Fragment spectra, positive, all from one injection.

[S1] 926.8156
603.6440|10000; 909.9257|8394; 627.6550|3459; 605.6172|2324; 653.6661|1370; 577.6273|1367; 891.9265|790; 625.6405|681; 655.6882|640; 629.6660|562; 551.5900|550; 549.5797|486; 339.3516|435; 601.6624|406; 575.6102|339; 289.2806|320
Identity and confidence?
The ion is C59H108NO6+. A better scan would help confirm this. Elutes at 1689 s.

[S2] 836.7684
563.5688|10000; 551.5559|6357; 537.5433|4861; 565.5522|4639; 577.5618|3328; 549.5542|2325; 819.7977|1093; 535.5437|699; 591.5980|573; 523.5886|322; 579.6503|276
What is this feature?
The ion is C52H102NO6+. A better scan would help confirm this. Elutes at 1686 s.

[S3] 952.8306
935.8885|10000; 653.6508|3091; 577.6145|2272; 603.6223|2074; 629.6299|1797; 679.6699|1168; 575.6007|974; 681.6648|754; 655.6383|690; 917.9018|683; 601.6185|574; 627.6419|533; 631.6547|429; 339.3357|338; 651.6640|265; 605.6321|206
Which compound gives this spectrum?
Tentative composition C61H110NO6+. Much of the strong signal is not assigned to this ion. Elutes at 1687 s.

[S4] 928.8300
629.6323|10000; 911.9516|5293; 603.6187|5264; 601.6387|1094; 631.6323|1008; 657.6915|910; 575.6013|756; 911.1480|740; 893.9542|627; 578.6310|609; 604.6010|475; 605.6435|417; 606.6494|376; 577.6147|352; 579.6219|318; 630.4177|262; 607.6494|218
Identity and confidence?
Tentative composition C59H110NO6+. Elutes at 1695 s.

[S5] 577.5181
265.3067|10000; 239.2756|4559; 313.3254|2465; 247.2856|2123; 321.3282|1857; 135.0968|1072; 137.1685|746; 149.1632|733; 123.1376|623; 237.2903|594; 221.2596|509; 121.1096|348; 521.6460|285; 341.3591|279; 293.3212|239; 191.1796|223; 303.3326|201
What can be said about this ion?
The ion is C37H69O4+. A better scan would help confirm this. Elutes at 1694 s.

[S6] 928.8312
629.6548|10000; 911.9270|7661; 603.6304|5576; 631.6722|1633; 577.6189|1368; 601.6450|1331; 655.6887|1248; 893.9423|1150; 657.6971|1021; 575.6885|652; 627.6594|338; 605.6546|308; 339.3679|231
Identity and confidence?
Tentative composition C59H110NO6+. A better scan would help confirm this. Elutes at 1702 s.

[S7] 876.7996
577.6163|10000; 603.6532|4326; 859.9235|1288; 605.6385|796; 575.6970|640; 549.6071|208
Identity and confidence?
The ion is C55H106NO6+. A better scan would help confirm this. Elutes at 1698 s.

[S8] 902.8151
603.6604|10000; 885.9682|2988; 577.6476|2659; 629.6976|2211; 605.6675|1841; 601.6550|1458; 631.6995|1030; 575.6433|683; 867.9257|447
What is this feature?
The ion is C57H108NO6+. Elutes at 1704 s.

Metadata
Organism or sample type: Homo sapiens
Mass spectrometer: LTQ Orbitrap Velos
Study design: Human hepatocarcinoma cells (Huh7) were infected with Ebola virus or mock-treated and sampled over a 0-72 h time course for lipidomics. The design compares infected cells with time-matched mock controls.
Time: 0 h
Method: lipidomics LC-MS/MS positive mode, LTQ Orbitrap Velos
Extract: chloroform/methanol lipid phase (MPLEx)
Treatment: mock infection (no virus)
Material: hepatocarcinoma cell line cells
Title: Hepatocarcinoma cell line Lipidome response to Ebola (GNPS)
Tags: omics, lipidomics, Ebola
